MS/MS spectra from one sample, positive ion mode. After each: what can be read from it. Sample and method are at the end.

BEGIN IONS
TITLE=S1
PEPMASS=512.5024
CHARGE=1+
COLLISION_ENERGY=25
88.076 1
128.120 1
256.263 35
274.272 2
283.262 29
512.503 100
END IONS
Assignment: Composition C32H66NO3+; not identified further. Eluted at 443 s.

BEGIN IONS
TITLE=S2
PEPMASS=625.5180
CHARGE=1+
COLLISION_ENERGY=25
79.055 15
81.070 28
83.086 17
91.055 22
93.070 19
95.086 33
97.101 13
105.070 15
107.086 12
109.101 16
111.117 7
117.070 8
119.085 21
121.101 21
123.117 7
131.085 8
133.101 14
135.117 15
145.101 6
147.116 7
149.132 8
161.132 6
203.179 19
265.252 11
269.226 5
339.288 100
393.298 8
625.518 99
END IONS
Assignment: Composition C41H69O4+; not identified further. Class: Glycerolipids. Estimated probability 0.98. Eluted at 453 s.
Assigned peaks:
- 625.518 = C41H69O4+ precursor
- 203.179 = C15H23+
- 161.132 = C12H17+
- 149.132 = C11H17+
- 147.116 = C11H15+
- 145.101 = C11H13+
- 135.117 = C10H15+
- 133.101 = C10H13+
- 131.085 = C10H11+
- 123.117 = C9H15+
- 121.101 = C9H13+
- 119.085 = C9H11+
- 117.070 = C9H9+
- 111.117 = C8H15+
- 109.101 = C8H13+
- 107.086 = C8H11+
- 105.070 = C8H9+
- 97.101 = C7H13+
- 95.086 = C7H11+
- 93.070 = C7H9+
- 91.055 = C7H7+
- 83.086 = C6H11+
- 81.070 = C6H9+
- 79.055 = C6H7+

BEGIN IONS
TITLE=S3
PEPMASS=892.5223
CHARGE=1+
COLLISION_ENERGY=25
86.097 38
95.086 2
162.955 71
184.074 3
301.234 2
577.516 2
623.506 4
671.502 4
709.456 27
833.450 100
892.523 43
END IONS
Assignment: Probably PC 42:10, C50H80NO8P, as [M+K]+. This ion alone may not settle the call. Estimated probability 0.89. Eluted at 435 s.
Assigned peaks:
- 892.523 = C50H80KNO8P+ precursor
- 833.450 = C47H71KO8P+ (C3H9N lost)
- 709.456 = C38H71KO7P+ (C12H9NO lost)
- 623.506 = C41H67O4+
- 162.955 = C2H5KO4P+
- 86.097 = C5H12N+

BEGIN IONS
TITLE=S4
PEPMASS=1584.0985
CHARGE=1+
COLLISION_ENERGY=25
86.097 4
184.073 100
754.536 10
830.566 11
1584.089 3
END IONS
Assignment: Tentative composition C90H157N2O16P2+. Eluted at 449 s.
Assigned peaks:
- 1584.089 = C90H157N2O16P2+ precursor
- 184.073 = C5H15NO4P+
- 86.097 = C5H12N+

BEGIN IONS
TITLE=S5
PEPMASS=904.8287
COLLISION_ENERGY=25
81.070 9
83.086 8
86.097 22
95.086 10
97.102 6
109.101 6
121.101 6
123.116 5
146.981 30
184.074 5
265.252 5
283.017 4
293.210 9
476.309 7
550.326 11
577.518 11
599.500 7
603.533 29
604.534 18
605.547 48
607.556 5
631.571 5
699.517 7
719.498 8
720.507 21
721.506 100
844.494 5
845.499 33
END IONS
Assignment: Composition C57H110NO6+; not identified further. Eluted at 443 s.

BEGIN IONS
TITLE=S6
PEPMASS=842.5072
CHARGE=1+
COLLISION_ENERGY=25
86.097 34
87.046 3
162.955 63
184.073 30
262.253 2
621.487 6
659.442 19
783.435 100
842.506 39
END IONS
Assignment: A weak lead: PC 38:7, C46H78NO8P, [M+K]+. This ion alone may not settle the call. Estimated probability 0.69. Eluted at 441 s.
Assigned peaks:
- 842.506 = C46H78KNO8P+ precursor
- 783.435 = C43H69KO8P+ (C3H9N lost)
- 162.955 = C2H5KO4P+
- 86.097 = C5H12N+

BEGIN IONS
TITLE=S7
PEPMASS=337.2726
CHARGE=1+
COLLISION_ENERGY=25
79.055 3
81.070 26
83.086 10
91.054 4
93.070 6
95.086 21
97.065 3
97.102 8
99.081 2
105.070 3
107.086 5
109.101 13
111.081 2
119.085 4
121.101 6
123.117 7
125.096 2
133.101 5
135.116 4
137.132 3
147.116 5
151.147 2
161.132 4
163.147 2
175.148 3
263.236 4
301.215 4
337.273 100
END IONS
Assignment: Likely formula C21H38O4 ([M+H-H2O]+, ion C21H37O3+). Estimated probability 0.88. Eluted at 439 s.
Assigned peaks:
- 337.273 = C21H37O3+ precursor
- 175.148 = C13H19+ (C8H18O3 lost)
- 163.147 = C12H19+ (C9H18O3 lost)
- 161.132 = C12H17+ (C9H20O3 lost)
- 137.132 = C10H17+
- 135.116 = C10H15+
- 133.101 = C10H13+
- 125.096 = C8H13O+
- 123.117 = C9H15+
- 121.101 = C9H13+
- 119.085 = C9H11+
- 111.081 = C7H11O+
- 109.101 = C8H13+
- 107.086 = C8H11+
- 105.070 = C8H9+
- 99.081 = C6H11O+
- 97.102 = C7H13+
- 97.065 = C6H9O+
- 95.086 = C7H11+
- 93.070 = C7H9+
- 91.054 = C7H7+
- 83.086 = C6H11+
- 81.070 = C6H9+
- 79.055 = C6H7+

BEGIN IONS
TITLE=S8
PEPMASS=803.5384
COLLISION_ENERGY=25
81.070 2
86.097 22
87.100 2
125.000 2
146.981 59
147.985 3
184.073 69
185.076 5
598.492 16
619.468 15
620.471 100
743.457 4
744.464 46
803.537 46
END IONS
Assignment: Lipid PC 36:5 (C44H78NO8P, [M+Na]+); chains and positions are not fixed. The selected precursor is its M+1 isotope peak. Estimated probability 0.92. Eluted at 441 s.

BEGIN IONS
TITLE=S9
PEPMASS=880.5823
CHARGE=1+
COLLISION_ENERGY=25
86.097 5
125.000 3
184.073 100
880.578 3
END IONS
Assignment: Tentative composition C52H83NO8P+. Estimated probability 0.74. Eluted at 444 s.
Assigned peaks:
- 880.578 = C52H83NO8P+ precursor
- 184.073 = C5H15NO4P+
- 86.097 = C5H12N+

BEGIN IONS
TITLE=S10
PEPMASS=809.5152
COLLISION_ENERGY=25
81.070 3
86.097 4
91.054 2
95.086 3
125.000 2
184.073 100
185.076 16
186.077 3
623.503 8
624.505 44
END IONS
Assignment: Lipid PS 38:6 (C44H74NO10P, [M+H]+); chains and positions are not fixed. The selected precursor is its M+1 isotope peak. Estimated probability 0.92. Eluted at 452 s.

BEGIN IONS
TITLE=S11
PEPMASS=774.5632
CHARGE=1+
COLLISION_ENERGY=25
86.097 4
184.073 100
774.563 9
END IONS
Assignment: Probably PC 34:2;O, C42H80NO9P, as [M+H]+. Estimated probability 0.86. Eluted at 455 s.
Assigned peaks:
- 774.563 = C42H81NO9P+ precursor
- 184.073 = C5H15NO4P+

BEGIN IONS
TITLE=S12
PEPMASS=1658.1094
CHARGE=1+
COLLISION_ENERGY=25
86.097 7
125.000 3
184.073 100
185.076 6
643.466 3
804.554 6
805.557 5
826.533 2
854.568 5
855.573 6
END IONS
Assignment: Tentative composition C94H160N2NaO16P2+. Eluted at 443 s.
Assigned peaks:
- 86.097 = C5H12N+

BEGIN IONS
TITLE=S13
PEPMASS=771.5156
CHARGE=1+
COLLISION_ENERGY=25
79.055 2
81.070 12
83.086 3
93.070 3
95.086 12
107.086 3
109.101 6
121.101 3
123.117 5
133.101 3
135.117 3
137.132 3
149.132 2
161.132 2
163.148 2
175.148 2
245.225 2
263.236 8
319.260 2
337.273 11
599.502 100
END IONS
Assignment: Tentative composition C42H76O10P+. Eluted at 431 s.
Assigned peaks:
- 599.502 = C39H67O4+ (C3H9O6P lost)
- 263.236 = C18H31O+
- 123.117 = C9H15+
- 109.101 = C8H13+
- 95.086 = C7H11+
- 81.070 = C6H9+

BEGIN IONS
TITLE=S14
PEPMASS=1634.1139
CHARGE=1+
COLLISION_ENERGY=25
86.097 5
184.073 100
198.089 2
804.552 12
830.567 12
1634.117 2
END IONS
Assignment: Probably PC 38:6, C46H80NO8P, as [2M+Na]+. This ion alone may not settle the call. Estimated probability 0.75. Eluted at 457 s.
Assigned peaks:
- 1634.117 = C92H160N2NaO16P2+ precursor
- 86.097 = C5H12N+

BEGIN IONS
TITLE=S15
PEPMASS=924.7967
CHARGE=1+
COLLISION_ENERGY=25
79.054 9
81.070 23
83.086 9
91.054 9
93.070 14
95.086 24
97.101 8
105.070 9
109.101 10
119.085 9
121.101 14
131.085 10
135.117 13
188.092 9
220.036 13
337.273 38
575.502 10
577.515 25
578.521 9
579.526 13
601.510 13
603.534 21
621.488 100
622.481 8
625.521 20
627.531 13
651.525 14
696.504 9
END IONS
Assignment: Composition C57H107NNaO6+; not identified further. This ion alone may not settle the call. Estimated probability 0.98. Eluted at 434 s.
Assigned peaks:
- 627.531 = C39H72NaO4+
- 625.521 = C39H70NaO4+
- 601.510 = C38H67NO4+•
- 577.515 = C35H70NaO4+
- 188.092 = C8H14NO4+
- 135.117 = C10H15+
- 131.085 = C10H11+
- 121.101 = C9H13+
- 119.085 = C9H11+
- 109.101 = C8H13+
- 105.070 = C8H9+
- 97.101 = C7H13+
- 95.086 = C7H11+
- 93.070 = C7H9+
- 91.054 = C7H7+
- 83.086 = C6H11+
- 81.070 = C6H9+
- 79.054 = C6H7+

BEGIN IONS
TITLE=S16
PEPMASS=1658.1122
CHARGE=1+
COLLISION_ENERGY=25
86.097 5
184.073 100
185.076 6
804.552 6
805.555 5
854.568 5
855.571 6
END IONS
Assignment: Tentative composition C94H160N2NaO16P2+. Eluted at 437 s.
Assigned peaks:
- 86.097 = C5H12N+

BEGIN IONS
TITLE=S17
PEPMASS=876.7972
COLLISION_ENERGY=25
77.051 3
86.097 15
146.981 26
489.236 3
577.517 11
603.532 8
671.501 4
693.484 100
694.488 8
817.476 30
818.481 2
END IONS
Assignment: Composition C55H106NO6+; not identified further. This scan alone may not settle the call. Some main peaks are unassigned, so the spectrum may be mixed. The spectrum may be mixed. Eluted at 437 s.

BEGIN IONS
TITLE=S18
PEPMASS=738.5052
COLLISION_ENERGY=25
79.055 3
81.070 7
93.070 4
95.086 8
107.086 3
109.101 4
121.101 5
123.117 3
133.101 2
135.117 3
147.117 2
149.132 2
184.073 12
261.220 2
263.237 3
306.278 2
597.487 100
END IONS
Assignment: Composition C41H73NO8P+; not identified further. Eluted at 453 s.

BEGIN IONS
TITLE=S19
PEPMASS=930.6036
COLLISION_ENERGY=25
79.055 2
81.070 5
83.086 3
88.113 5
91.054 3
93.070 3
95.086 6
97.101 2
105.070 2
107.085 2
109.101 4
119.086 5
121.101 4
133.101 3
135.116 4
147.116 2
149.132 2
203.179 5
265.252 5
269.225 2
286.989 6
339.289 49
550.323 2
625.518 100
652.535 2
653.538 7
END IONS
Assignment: A weak lead: PI 40:5, C49H85O13P, [M+NH4]+. Estimated probability 0.51. Eluted at 456 s.
Assigned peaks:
- 653.538 = C39H73O7+
- 339.289 = C21H39O3+
- 265.252 = C18H33O+
- 203.179 = C15H23+
- 121.101 = C9H13+
- 119.086 = C9H11+
- 95.086 = C7H11+
- 81.070 = C6H9+

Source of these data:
Sample origin: Mus musculus
MS platform: Thermo Q Exactive Plus Orbitrap
Time: 3 h NAC
Genotype: wild type
Treatment: 24 h fasting then N-acetylcysteine
Material: liver
Method: positive mode, reversed phase C18
Sample: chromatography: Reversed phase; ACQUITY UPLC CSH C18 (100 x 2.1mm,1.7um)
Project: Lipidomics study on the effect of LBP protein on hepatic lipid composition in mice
